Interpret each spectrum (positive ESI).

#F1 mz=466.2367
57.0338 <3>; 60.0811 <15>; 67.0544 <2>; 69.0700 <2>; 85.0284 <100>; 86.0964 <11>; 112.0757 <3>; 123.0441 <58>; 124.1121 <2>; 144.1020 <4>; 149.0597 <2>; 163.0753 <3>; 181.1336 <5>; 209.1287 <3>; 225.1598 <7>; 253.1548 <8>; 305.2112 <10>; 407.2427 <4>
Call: By mass alone: 123.0441 C7H7O2+, 86.0964 C5H12N+, 85.0284 C4H5O2+, 60.0811 C3H10N+. Often a marker: 85.0284 (the acylcarnitine marker); isomers are possible. Candidate ion formulas, none certain: C23H36N3O5S+, score 0.46. It comes off at 159 s.

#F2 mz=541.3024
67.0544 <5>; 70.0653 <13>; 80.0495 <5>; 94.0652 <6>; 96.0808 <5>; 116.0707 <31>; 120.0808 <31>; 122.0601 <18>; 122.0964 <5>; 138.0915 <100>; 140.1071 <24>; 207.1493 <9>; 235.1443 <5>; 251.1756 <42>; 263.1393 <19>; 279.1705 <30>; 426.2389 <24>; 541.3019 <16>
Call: Ion C29H41N4O6+, likely [M+H]+ of C29H40N4O6; structure open. Estimated probability 0.73. It comes off at 159 s.
Peaks:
67.0544 = C5H7+
70.0653 = C4H8N+
80.0495 = C5H6N+
94.0652 = C6H8N+
96.0808 = C6H10N+
116.0707 = C5H10NO2+
120.0808 = C8H10N+
122.0601 = C7H8NO+
122.0964 = C8H12N+
138.0915 = C8H12NO+
140.1071 = C8H14NO+
207.1493 = C12H19N2O+
235.1443 = C13H19N2O2+
251.1756 = C14H23N2O2+
263.1393 = C14H19N2O3+
279.1705 = C15H23N2O3+
426.2389 = C24H32N3O4+ loss of C5H9NO2
541.3019 = C29H41N4O6+ precursor

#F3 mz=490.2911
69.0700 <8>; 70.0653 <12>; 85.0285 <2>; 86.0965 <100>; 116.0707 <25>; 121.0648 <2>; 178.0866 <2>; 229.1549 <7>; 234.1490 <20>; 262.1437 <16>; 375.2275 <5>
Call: Ion C26H40N3O6+, likely [M+H]+ of C26H39N3O6; structure open. Class: Carboxylic acids and derivatives. Estimated probability 0.86. It comes off at 161 s.
Peaks:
69.0700 = C5H9+
70.0653 = C4H8N+
86.0965 = C5H12N+
116.0707 = C5H10NO2+
229.1549 = C11H21N2O3+
234.1490 = C14H20NO2+
262.1437 = C15H20NO3+
375.2275 = C21H31N2O4+ loss of C5H9NO2

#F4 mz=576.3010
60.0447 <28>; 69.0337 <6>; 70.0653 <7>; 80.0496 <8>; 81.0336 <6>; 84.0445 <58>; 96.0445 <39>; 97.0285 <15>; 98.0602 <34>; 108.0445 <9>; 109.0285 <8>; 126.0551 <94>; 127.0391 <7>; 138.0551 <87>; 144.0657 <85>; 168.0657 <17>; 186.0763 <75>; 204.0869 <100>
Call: Best ion formula, uncertain: C27H46NO12+. Estimated probability 0.75. It comes off at 161 s.
Peaks:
60.0447 = C2H6NO+
69.0337 = C4H5O+
70.0653 = C4H8N+
80.0496 = C5H6N+
81.0336 = C5H5O+
84.0445 = C4H6NO+
96.0445 = C5H6NO+
97.0285 = C5H5O2+
98.0602 = C5H8NO+
108.0445 = C6H6NO+
109.0285 = C6H5O2+
126.0551 = C6H8NO2+
127.0391 = C6H7O3+
138.0551 = C7H8NO2+
144.0657 = C6H10NO3+
168.0657 = C8H10NO3+
186.0763 = C8H12NO4+
204.0869 = C8H14NO5+

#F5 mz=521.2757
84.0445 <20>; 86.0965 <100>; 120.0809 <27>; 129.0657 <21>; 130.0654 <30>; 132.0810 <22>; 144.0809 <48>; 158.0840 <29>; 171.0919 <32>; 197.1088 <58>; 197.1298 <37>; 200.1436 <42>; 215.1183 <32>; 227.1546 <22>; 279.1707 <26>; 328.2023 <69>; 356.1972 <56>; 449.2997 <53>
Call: By mass alone: 171.0919 C11H11N2+, 144.0809 C10H10N+, 132.0810 C9H10N+, 130.0654 C9H8N+, 129.0657 C5H9N2O2+, 120.0809 C8H10N+, 86.0965 C5H12N+, 84.0445 C4H6NO+. Often a marker: 130.0654 (indole methylene), 120.0809 (phenylalanine immonium), 86.0965 (leucine or isoleucine immonium); isomers are possible. It comes off at 162 s.

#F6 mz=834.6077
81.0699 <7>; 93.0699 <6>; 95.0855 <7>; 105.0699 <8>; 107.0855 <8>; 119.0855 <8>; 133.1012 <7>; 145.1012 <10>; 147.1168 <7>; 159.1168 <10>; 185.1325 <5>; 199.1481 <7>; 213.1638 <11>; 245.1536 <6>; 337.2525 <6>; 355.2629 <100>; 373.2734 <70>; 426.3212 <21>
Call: [2M+NH4]+ of C24H40O5; best candidate, uncertain: cholic acid, CC(CCC(=O)O)C1CCC2C3C(O)CC4CC(O)CCC4(C)C3CC(O)C12C. Another ion of the same compound would help confirm this. Estimated probability 0.53. It comes off at 163 s.
Peaks:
81.0699 = C6H9+
93.0699 = C7H9+
95.0855 = C7H11+
105.0699 = C8H9+
107.0855 = C8H11+
119.0855 = C9H11+
133.1012 = C10H13+
145.1012 = C11H13+
147.1168 = C11H15+
159.1168 = C12H15+
185.1325 = C14H17+
199.1481 = C15H19+
213.1638 = C16H21+
245.1536 = C16H21O2+
337.2525 = C24H33O+
355.2629 = C24H35O2+
373.2734 = C24H37O3+
426.3212 = C24H44NO5+

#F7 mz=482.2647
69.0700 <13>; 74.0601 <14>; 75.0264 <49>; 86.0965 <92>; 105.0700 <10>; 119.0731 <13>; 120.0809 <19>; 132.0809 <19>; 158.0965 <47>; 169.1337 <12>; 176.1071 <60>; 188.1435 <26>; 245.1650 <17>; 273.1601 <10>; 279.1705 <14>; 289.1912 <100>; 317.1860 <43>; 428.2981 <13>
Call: Tentatively the lipid LPE O-18:4 (C23H42NO6P, [M+Na]+). Another ion of the same compound would help confirm this. Estimated probability 0.69. It comes off at 164 s.
Peaks:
69.0700 = C5H9+
74.0601 = C3H8NO+
86.0965 = C5H12N+
105.0700 = C8H9+
119.0731 = C8H9N+•
120.0809 = C8H10N+
132.0809 = C9H10N+
158.0965 = C11H12N+
176.1071 = C11H14NO+
188.1435 = C13H18N+
273.1601 = C12H27NaO3P+
289.1912 = C13H31NaO3P+ loss of C10H11NO3
317.1860 = C14H31NaO4P+ loss of C9H11NO2

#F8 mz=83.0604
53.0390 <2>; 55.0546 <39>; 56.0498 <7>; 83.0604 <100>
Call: Ion C4H7N2+, likely [M+H]+ of C4H6N2; structure open. It comes off at 166 s.

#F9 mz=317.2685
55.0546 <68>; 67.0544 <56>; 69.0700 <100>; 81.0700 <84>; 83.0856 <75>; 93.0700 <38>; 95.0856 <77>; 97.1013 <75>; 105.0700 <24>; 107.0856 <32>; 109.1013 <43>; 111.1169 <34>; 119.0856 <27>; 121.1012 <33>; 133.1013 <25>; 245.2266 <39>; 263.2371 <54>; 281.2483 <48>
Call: Likely 9,10-Dihydroxystearic acid, CCCCCCCCC(O)C(O)CCCCCCCC(=O)O or a close isomer (C18H36O4, [M+H]+). Class: Fatty Acyls. Estimated probability 0.84. It comes off at 166 s.
Peaks:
55.0546 = C4H7+
67.0544 = C5H7+
69.0700 = C5H9+
81.0700 = C6H9+
83.0856 = C6H11+
93.0700 = C7H9+
95.0856 = C7H11+
97.1013 = C7H13+
105.0700 = C8H9+
107.0856 = C8H11+
109.1013 = C8H13+
111.1169 = C8H15+
119.0856 = C9H11+ loss of C9H26O4
121.1012 = C9H13+ loss of C9H24O4
133.1013 = C10H13+ loss of C8H24O4
245.2266 = C18H29+ loss of H8O4
263.2371 = C18H31O+ loss of 3 H2O
281.2483 = C18H33O2+ loss of 2 H2O

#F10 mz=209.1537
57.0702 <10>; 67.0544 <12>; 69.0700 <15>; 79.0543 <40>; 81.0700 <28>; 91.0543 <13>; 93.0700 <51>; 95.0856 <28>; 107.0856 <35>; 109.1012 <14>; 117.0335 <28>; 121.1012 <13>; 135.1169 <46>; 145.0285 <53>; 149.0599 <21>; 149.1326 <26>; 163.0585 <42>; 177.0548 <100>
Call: Composition C13H21O2+; not identified further. Estimated probability 1.00. It comes off at 167 s.
Ranked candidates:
Methyl dihydrojasmonate, CCCCCC1C(=O)CCC1CC(=O)OC as [M+H-H2O]+, p=0.11
methyl 2-[(4E)-4-pentylidenecyclopent-2-en-1-yl]acetate, CCCCC=C1C=CC(CC(=O)OC)C1 as [M+H]+, p=0.04
other, p=0.85
Peaks:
57.0702 = C4H9+ loss of C9H12O2
67.0544 = C5H7+ loss of C8H14O2
69.0700 = C5H9+ loss of C8H12O2
79.0543 = C6H7+ loss of C7H14O2
81.0700 = C6H9+ loss of C7H12O2
91.0543 = C7H7+ loss of C6H14O2
93.0700 = C7H9+ loss of C6H12O2
95.0856 = C7H11+ loss of C6H10O2
107.0856 = C8H11+ loss of C5H10O2
109.1012 = C8H13+ loss of C5H8O2
121.1012 = C9H13+ loss of C4H8O2
135.1169 = C10H15+ loss of C3H6O2
149.1326 = C11H17+ loss of C2H4O2

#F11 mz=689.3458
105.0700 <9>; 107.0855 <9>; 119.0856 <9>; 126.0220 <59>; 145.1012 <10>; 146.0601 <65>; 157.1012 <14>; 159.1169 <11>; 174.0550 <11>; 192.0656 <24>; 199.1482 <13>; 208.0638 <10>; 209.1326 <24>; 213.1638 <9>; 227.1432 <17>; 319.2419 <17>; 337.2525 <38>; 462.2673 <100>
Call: By mass alone: 159.1169 C12H15+, 157.1012 C12H13+, 145.1012 C11H13+, 119.0856 C9H11+, 107.0855 C8H11+, 105.0700 C8H9+. It comes off at 167 s.

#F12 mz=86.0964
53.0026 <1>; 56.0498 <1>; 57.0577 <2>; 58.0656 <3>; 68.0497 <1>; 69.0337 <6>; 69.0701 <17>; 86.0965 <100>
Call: Ion C5H12N+, likely [M+H]+ of C5H11N; structure open. Estimated probability 0.80. It comes off at 167 s.
Ranked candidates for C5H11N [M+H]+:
pentan-2-imine, CCCC(C)=N, p=0.11
Piperidine, C1CCNCC1, p=0.10
other, p=0.79
Peaks:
56.0498 = C3H6N+ loss of C2H6
58.0656 = C3H8N+ loss of C2H4
69.0701 = C5H9+ loss of NH3
86.0965 = C5H12N+ precursor

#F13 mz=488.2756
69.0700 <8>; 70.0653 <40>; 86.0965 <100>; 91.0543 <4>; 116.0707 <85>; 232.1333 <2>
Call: Best ion formula, uncertain: C26H38N3O6+. Class: Carboxylic acids and derivatives. Estimated probability 0.88. It comes off at 168 s.
Peaks:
69.0700 = C5H9+
70.0653 = C4H8N+
86.0965 = C5H12N+
91.0543 = C7H7+
116.0707 = C5H10NO2+

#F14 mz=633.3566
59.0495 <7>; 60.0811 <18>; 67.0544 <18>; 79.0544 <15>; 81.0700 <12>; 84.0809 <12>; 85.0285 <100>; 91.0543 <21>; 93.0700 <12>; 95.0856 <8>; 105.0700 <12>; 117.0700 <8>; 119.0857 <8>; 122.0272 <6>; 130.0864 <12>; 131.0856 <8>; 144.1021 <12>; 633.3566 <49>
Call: By mass alone: 144.1021 C7H14NO2+, 131.0856 C10H11+, 130.0864 C6H12NO2+, 119.0857 C9H11+, 117.0700 C9H9+, 105.0700 C8H9+, 95.0856 C7H11+, 93.0700 C7H9+, 91.0543 C7H7+, 85.0285 C4H5O2+, 84.0809 C5H10N+, 81.0700 C6H9+, 79.0544 C6H7+, 67.0544 C5H7+, 60.0811 C3H10N+, 59.0495 C3H7O+. Often a marker: 91.0543 (benzyl or tropylium), 85.0285 (the acylcarnitine marker); isomers are possible. Candidate ion formulas, none certain: C34H53N2O7S+, score 0.34. It comes off at 168 s.

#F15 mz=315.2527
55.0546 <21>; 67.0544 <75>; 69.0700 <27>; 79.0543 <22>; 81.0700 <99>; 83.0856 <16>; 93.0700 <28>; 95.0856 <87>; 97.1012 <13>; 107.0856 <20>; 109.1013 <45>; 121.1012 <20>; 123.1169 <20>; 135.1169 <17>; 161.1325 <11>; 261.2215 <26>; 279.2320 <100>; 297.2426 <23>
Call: Tentatively the lipid FA 18:1;O2 (C18H34O4, [M+H]+). Estimated probability 0.54. It comes off at 168 s.
Peaks:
55.0546 = C4H7+
67.0544 = C5H7+
69.0700 = C5H9+
79.0543 = C6H7+
81.0700 = C6H9+
83.0856 = C6H11+
93.0700 = C7H9+
95.0856 = C7H11+
97.1012 = C7H13+
107.0856 = C8H11+
109.1013 = C8H13+
121.1012 = C9H13+ loss of C9H22O4
123.1169 = C9H15+ loss of C9H20O4
135.1169 = C10H15+ loss of C8H20O4
161.1325 = C12H17+ loss of C6H18O4
261.2215 = C18H29O+ loss of 3 H2O
279.2320 = C18H31O2+ loss of 2 H2O
297.2426 = C18H33O3+ loss of H2O

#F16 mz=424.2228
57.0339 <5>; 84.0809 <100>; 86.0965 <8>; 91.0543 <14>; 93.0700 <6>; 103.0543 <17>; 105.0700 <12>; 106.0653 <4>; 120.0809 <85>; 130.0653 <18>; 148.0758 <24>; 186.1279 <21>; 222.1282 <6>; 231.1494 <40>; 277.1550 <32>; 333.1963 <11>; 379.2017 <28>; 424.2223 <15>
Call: Ion C24H30N3O4+, likely [M+H]+ of C24H29N3O4; structure open. Class: Carboxylic acids and derivatives. Estimated probability 0.77. It comes off at 169 s.
Peaks:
57.0339 = C3H5O+
84.0809 = C5H10N+
86.0965 = C5H12N+
91.0543 = C7H7+
93.0700 = C7H9+
103.0543 = C8H7+
105.0700 = C8H9+
106.0653 = C7H8N+
120.0809 = C8H10N+
130.0653 = C9H8N+
148.0758 = C9H10NO+
186.1279 = C13H16N+
222.1282 = C16H16N+
231.1494 = C14H19N2O+ loss of C10H11NO3
277.1550 = C15H21N2O3+ loss of C9H9NO
333.1963 = C22H25N2O+ loss of C2H5NO3
379.2017 = C23H27N2O3+ loss of CH3NO
424.2223 = C24H30N3O4+ precursor

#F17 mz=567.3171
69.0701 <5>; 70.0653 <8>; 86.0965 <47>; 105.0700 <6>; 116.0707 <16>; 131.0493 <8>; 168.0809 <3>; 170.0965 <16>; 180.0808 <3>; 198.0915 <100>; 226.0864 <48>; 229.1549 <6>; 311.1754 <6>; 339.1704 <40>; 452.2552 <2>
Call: Best ion formula, uncertain: C31H43N4O6+. A better scan would help confirm this. Estimated probability 0.68. It comes off at 169 s.
Peaks:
69.0701 = C5H9+
70.0653 = C4H8N+
86.0965 = C5H12N+
105.0700 = C8H9+
116.0707 = C5H10NO2+
131.0493 = C9H7O+
170.0965 = C12H12N+
198.0915 = C13H12NO+
226.0864 = C14H12NO2+
229.1549 = C11H21N2O3+
311.1754 = C19H23N2O2+
339.1704 = C20H23N2O3+

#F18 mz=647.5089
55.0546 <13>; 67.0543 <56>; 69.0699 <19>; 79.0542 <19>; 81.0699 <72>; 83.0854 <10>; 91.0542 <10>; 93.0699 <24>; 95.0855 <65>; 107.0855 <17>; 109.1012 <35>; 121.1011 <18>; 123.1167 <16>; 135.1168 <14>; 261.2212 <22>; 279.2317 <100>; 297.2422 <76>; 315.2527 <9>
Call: Candidate ion formulas, none certain: C36H71O9+, score 0.83. If right, neutral C36H70O9, [M+H]+. If C36H71O9+: fragment formulas: 315.2527 C18H35O4+, 297.2422 C18H33O3+, 279.2317 C18H31O2+, 261.2212 C18H29O+, 135.1168 C10H15+, 123.1167 C9H15+, 121.1011 C9H13+, 109.1012 C8H13+, 107.0855 C8H11+, 95.0855 C7H11+, 93.0699 C7H9+, 91.0542 C7H7+, 83.0854 C6H11+, 81.0699 C6H9+, 79.0542 C6H7+, 69.0699 C5H9+, 67.0543 C5H7+, 55.0546 C4H7+. It comes off at 171 s.

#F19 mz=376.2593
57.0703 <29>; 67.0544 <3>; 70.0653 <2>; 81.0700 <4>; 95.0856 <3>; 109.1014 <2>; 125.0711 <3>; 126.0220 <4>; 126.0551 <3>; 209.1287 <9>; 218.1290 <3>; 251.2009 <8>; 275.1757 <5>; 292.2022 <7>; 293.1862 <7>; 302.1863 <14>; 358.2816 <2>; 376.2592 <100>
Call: [M+H]+ of C21H33N3O3; best candidate, uncertain: CC(C)(C)C(=O)Nc1cc(NC(=O)C(C)(C)C)cc(NC(=O)C(C)(C)C)c1. Class: Benzene and substituted derivatives. A better scan would help confirm this. Estimated probability 0.69. It comes off at 171 s.
Ranked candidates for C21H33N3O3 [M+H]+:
CC(C)(C)C(=O)Nc1cc(NC(=O)C(C)(C)C)cc(NC(=O)C(C)(C)C)c1, p=0.69
other, p=0.31
Peaks:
57.0703 = C4H9+
67.0544 = C5H7+
70.0653 = C4H8N+
81.0700 = C6H9+
95.0856 = C7H11+
109.1014 = C8H13+
125.0711 = C6H9N2O+
126.0551 = C6H8NO2+
209.1287 = C11H17N2O2+ loss of C10H17NO
218.1290 = C12H16N3O+ loss of C9H18O2
251.2009 = C16H27O2+ loss of C5H7N3O
275.1757 = C16H23N2O2+ loss of C5H11NO
292.2022 = C16H26N3O2+ loss of C5H8O
293.1862 = C16H25N2O3+ loss of C5H9N
302.1863 = C17H24N3O2+ loss of C4H10O
376.2592 = C21H34N3O3+ precursor

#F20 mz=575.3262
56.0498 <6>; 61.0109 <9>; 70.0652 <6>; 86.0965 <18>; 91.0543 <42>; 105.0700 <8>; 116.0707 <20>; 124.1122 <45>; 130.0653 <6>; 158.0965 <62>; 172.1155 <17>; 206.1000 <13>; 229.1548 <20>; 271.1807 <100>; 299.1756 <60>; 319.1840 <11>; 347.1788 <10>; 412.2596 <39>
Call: By mass alone: 158.0965 C11H12N+, 130.0653 C9H8N+, 124.1122 C8H14N+, 116.0707 C5H10NO2+, 105.0700 C8H9+, 91.0543 C7H7+, 86.0965 C5H12N+, 70.0652 C4H8N+, 56.0498 C3H6N+. Often a marker: 91.0543 (benzyl or tropylium), 86.0965 (leucine or isoleucine immonium); isomers are possible. Candidate ion formulas, none certain: C30H47N4O5S+, score 0.13. It comes off at 171 s.

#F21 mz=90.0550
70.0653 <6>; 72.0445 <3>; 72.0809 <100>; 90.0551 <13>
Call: Composition C3H8NO2+; not identified further. Possibly formed in the source. Much of the strong signal is not assigned to this ion. It comes off at 173 s.

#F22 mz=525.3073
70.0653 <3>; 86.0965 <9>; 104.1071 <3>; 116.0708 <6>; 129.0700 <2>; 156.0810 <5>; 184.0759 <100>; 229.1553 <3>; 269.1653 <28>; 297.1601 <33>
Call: By mass alone: 156.0810 C11H10N+, 116.0708 C5H10NO2+, 86.0965 C5H12N+. Candidate ion formulas, none certain: C29H41N4O5+, score 0.30. It comes off at 174 s.

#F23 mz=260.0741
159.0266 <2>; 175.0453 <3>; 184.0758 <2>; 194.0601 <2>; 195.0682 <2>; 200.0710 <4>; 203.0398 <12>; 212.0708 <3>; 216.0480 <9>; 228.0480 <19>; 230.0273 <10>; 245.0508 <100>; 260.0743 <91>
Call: Ion C14H14NO2S+, likely [M+H]+ of C14H13NO2S; structure open. Estimated probability 0.86. It comes off at 174 s.
Peaks:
203.0398 = C11H9NOS+•
216.0480 = C12H10NOS+ loss of C2H4O
228.0480 = C13H10NOS+ loss of CH4O
230.0273 = C12H8NO2S+ loss of C2H6
245.0508 = C13H11NO2S+•
260.0743 = C14H14NO2S+ precursor

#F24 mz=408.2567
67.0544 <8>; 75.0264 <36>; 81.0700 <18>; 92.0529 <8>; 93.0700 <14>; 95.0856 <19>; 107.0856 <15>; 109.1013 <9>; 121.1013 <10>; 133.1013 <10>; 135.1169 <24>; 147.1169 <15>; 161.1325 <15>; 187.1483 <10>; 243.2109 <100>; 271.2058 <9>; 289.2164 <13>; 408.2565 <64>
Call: Best ion formula, uncertain: C23H38NO3S+. Estimated probability 0.57. It comes off at 174 s.
Peaks:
67.0544 = C5H7+
75.0264 = C3H7S+
81.0700 = C6H9+
92.0529 = C3H10NS+
93.0700 = C7H9+
95.0856 = C7H11+
107.0856 = C8H11+
109.1013 = C8H13+
121.1013 = C9H13+
133.1013 = C10H13+
135.1169 = C10H15+
147.1169 = C11H15+
161.1325 = C12H17+
187.1483 = C14H19+
243.2109 = C18H27+ loss of C5H11NO3S
271.2058 = C19H27O+ loss of C4H11NO2S
289.2164 = C19H29O2+ loss of C4H9NOS
408.2565 = C23H38NO3S+ precursor

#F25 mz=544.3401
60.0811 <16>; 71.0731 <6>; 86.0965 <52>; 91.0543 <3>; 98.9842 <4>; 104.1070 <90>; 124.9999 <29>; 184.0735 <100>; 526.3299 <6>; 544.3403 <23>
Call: Best ion formula, uncertain: C26H52NNaO7P+. Another ion of the same compound would help confirm this. Estimated probability 0.83. It comes off at 175 s.
Peaks:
60.0811 = C3H10N+
86.0965 = C5H12N+
104.1070 = C5H14NO+
544.3403 = C26H52NNaO7P+ precursor

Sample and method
Species: Mus musculus
Mass spectrometer: Q Exactive
This injection: treatment: Trypanosoma cruzi infection; time: 12 days post infection; method: reverse phase C8, positive ESI, Q Exactive Plus, ddMS2; material: colon contents
Study: Mice GIMap Large-Intestine Positive
Accession: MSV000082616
